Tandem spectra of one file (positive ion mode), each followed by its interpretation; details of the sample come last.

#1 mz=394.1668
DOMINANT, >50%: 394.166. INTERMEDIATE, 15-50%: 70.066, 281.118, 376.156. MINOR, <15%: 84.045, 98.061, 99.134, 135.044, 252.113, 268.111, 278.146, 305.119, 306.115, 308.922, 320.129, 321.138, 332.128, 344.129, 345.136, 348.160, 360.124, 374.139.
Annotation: [M+H]+ of C23H23NO5; a weak lead is COc1ccc2c3c(c4cc(OC)c(OC)cc4c2c1)CN1C(=O)CCC1C3O or something close to it. Elutes at 174 s.
Fragment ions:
m/z 70.066 C4H8N+
m/z 84.045 C4H6NO+
m/z 98.061 C5H8NO+
m/z 135.044 C8H7O2+
m/z 268.111 C20H14N+
m/z 281.118 C18H17O3+
m/z 305.119 C20H17O3+ (loss of C3H7NO2)
m/z 306.115 C19H16NO3+ (loss of C4H8O2)
m/z 320.129 C20H18NO3+ (loss of C3H6O2)
m/z 332.128 C21H18NO3+ (loss of C2H6O2)
m/z 344.129 C22H18NO3+ (loss of CH6O2)
m/z 348.160 C22H22NO3+ (loss of CH2O2)
m/z 360.124 C22H18NO4+ (loss of CH6O)
m/z 376.156 C23H22NO4+ (loss of H2O)
m/z 394.166 C23H24NO5+ precursor
Chance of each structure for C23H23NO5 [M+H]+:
COc1ccc2c3c(c4cc(OC)c(OC)cc4c2c1)CN1C(=O)CCC1C3O 35%
not listed 65%

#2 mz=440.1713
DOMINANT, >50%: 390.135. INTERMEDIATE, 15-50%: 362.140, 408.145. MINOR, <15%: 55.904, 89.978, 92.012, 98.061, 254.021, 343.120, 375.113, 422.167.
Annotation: Ranked ion formulas (unconfirmed): C24H26NO7+ (score 0.74, explains 83%); C16H30N3O9S+ (score 0.13, explains 88%); C21H30NO7S+ (score 0.09, explains 89%). If C24H26NO7+: fragments: 408.145 C23H22NO6+, 390.135 C23H20NO5+, 362.140 C22H20NO4+, 343.120 C19H19O6+, 98.061 C5H8NO+. Mass differences fit CH4O to 408.145. Elutes at 175 s.

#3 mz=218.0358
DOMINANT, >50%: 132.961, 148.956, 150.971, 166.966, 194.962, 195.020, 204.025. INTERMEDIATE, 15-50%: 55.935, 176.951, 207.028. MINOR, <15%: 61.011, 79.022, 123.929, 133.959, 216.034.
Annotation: Likely inorganic or metal-containing ion. Elutes at 180 s.

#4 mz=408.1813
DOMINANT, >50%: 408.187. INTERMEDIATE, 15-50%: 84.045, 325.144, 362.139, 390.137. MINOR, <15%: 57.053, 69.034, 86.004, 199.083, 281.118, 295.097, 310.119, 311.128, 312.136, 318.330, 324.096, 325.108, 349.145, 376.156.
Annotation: Mass differences fit CH4O to 376.156, C2H6O to 362.139. Small ions: 84.045 C4H6NO+. Commonly read as 84.045 (glutamate or glutamine fragment), though other structures fit. Elutes at 181 s.

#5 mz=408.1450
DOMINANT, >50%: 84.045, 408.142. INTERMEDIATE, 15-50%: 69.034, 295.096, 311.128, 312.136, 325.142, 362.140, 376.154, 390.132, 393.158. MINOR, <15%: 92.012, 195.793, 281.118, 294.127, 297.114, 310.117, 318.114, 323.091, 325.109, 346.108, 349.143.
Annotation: Best ion formula, uncertain: C23H22NO6+. Elutes at 182 s.
Fragment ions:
m/z 69.034 C4H5O+
m/z 84.045 C4H6NO+
m/z 281.118 C18H17O3+
m/z 294.127 C22H16N+
m/z 295.096 C18H15O4+
m/z 297.114 C18H17O4+
m/z 311.128 C19H19O4+ (loss of C4H3NO2)
m/z 318.114 C20H16NO3+ (loss of C3H6O3)
m/z 323.091 C19H15O5+ (loss of C4H7NO)
m/z 325.109 C19H17O5+ (loss of C4H5NO)
m/z 325.142 C20H21O4+ (loss of C3HNO2)
m/z 346.108 C21H16NO4+ (loss of C2H6O2)
m/z 349.143 C22H21O4+ (loss of CHNO2)
m/z 362.140 C22H20NO4+ (loss of CH2O2)
m/z 390.132 C23H20NO5+ (loss of H2O)
m/z 408.142 C23H22NO6+ precursor

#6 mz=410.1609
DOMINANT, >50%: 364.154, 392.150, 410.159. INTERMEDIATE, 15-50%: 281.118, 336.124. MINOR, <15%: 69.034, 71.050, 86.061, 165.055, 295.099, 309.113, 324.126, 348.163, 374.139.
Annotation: Ion C23H24NO6+, likely [M+H]+ of C23H23NO6; structure open. Elutes at 183 s.
Fragment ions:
m/z 86.061 C4H8NO+
m/z 165.055 C9H9O3+
m/z 281.118 C18H17O3+
m/z 295.099 C18H15O4+
m/z 309.113 C19H17O4+
m/z 324.126 C19H18NO4+ (loss of C4H6O2)
m/z 336.124 C20H18NO4+ (loss of C3H6O2)
m/z 364.154 C22H22NO4+ (loss of CH2O2)
m/z 374.139 C23H20NO4+ (loss of 2 H2O)
m/z 392.150 C23H22NO5+ (loss of H2O)
m/z 410.159 C23H24NO6+ precursor

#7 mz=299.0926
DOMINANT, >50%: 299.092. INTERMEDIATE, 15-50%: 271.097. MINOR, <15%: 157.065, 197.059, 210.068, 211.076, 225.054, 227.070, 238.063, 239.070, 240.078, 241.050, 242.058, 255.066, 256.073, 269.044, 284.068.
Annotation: Ion C17H15O5+, likely [M+H]+ of C17H14O5; structure open. Elutes at 184 s.
Fragment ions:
m/z 225.054 C14H9O3+ (loss of C3H6O2)
m/z 227.070 C14H11O3+ (loss of C3H4O2)
m/z 241.050 C14H9O4+ (loss of C3H6O)
m/z 255.066 C15H11O4+ (loss of C2H4O)
m/z 271.097 C16H15O4+ (loss of CO)
m/z 299.092 C17H15O5+ precursor

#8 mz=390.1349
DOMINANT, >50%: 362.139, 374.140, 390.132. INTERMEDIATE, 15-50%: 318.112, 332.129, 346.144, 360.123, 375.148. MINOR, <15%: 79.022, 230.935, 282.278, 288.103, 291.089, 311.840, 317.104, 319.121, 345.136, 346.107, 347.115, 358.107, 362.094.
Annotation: Best ion formula, uncertain: C23H20NO5+. This ion alone may not settle the call. Elutes at 184 s.
Fragment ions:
m/z 318.112 C20H16NO3+ (loss of C3H4O2)
m/z 332.129 C21H18NO3+ (loss of C2H2O2)
m/z 346.144 C22H20NO3+ (loss of CO2)
m/z 360.123 C22H18NO4+ (loss of CH2O)
m/z 362.139 C22H20NO4+ (loss of CO)
m/z 390.132 C23H20NO5+ precursor

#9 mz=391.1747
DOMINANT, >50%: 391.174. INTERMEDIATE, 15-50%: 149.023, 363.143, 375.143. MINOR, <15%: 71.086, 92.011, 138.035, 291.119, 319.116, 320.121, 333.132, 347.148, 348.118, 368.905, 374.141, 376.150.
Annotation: Composition C24H24NO4+; not identified further. What was isolated is the M+1 isotope of that ion. Elutes at 185 s.

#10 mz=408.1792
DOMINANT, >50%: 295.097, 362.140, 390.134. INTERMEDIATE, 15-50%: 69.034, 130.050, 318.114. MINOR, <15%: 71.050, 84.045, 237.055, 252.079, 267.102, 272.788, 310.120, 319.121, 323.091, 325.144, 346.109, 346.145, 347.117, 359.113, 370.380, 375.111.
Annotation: Best ion formula, uncertain: C24H26NO5+. This ion alone may not settle the call. Elutes at 186 s.
Fragment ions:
m/z 69.034 C4H5O+
m/z 84.045 C4H6NO+
m/z 130.050 C5H8NO3+
m/z 237.055 C15H9O3+
m/z 267.102 C17H15O3+
m/z 295.097 C18H15O4+
m/z 318.114 C20H16NO3+ (loss of C4H10O2)
m/z 323.091 C19H15O5+ (loss of C5H11N)
m/z 346.109 C21H16NO4+ (loss of C3H10O)
m/z 362.140 C22H20NO4+ (loss of C2H6O)

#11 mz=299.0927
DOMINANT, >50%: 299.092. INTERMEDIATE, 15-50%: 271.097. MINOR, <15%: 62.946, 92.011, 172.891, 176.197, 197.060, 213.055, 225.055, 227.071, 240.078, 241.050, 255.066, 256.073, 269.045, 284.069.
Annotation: Ion C17H15O5+, likely [M+H]+ of C17H14O5; structure open. Elutes at 186 s.
Fragment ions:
m/z 225.055 C14H9O3+ (loss of C3H6O2)
m/z 227.071 C14H11O3+ (loss of C3H4O2)
m/z 241.050 C14H9O4+ (loss of C3H6O)
m/z 255.066 C15H11O4+ (loss of C2H4O)
m/z 271.097 C16H15O4+ (loss of CO)
m/z 299.092 C17H15O5+ precursor

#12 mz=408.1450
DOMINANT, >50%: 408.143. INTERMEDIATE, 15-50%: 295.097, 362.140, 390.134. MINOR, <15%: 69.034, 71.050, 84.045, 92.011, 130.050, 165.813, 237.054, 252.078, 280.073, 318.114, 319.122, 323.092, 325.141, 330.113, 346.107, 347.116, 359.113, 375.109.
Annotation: Ion C23H22NO6+, likely [M+H]+ of C23H21NO6; structure open. Elutes at 187 s.
Fragment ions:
m/z 69.034 C4H5O+
m/z 84.045 C4H6NO+
m/z 130.050 C5H8NO3+
m/z 237.054 C15H9O3+
m/z 295.097 C18H15O4+
m/z 318.114 C20H16NO3+ (loss of C3H6O3)
m/z 323.092 C19H15O5+ (loss of C4H7NO)
m/z 325.141 C20H21O4+ (loss of C3HNO2)
m/z 346.107 C21H16NO4+ (loss of C2H6O2)
m/z 362.140 C22H20NO4+ (loss of CH2O2)
m/z 390.134 C23H20NO5+ (loss of H2O)
m/z 408.143 C23H22NO6+ precursor

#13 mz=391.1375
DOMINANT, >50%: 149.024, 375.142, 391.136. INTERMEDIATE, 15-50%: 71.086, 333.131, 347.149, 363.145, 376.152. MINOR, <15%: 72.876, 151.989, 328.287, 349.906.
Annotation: Ranked ion formulas (unconfirmed): C20H23O8+ (score 0.37, explains 68%). Mass differences fit CO2 to 347.149. Small ions: 71.086 C5H11+. Elutes at 187 s.

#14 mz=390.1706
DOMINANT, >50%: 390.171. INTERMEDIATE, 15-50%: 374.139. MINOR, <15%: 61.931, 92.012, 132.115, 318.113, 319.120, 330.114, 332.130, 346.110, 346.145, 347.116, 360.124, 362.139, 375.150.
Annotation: Ion C24H24NO4+, likely [M]+ of C24H24NO4; structure open. Elutes at 188 s.
Fragment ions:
m/z 318.113 C20H16NO3+ (loss of C4H8O)
m/z 330.114 C21H16NO3+ (loss of C3H8O)
m/z 332.130 C21H18NO3+ (loss of C3H6O)
m/z 346.110 C21H16NO4+ (loss of C3H8)
m/z 346.145 C22H20NO3+ (loss of C2H4O)
m/z 360.124 C22H18NO4+ (loss of C2H6)
m/z 362.139 C22H20NO4+ (loss of C2H4)
m/z 374.139 C23H20NO4+ (loss of CH4)
m/z 390.171 C24H24NO4+ precursor
Chance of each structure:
dehydrotylophorine, COc1cc2c3cc(OC)c(OC)cc3c3c[n+]4c(cc3c2cc1OC)CCC4 as [M]+ 28%
COc1cc2cc3c(c(-c4ccc5c(c4)N(C)CCC5)c2cc1OC)C(=O)OC3 as [M+H]+ 19%
not listed 53%

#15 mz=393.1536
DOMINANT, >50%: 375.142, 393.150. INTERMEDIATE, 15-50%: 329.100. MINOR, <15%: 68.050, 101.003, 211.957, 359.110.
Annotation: Ranked ion formulas (unconfirmed): C14H26N4O7P+ (score 0.27, explains 100%). Mass differences fit H2O to 375.142. Small ions: 68.050 C4H6N+. Elutes at 188 s.

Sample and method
Mass spectrometer: LTQ Orbitrap
Preparation in this study: Pure compounds analysed on an LTQ Orbitrap in positive ionisation mode.
Run type: standard
Method: LTQ Orbitrap, positive mode
Material: pure plant-derived natural compound
Dataset: MSMS-Chooser-[PF021361-STds]
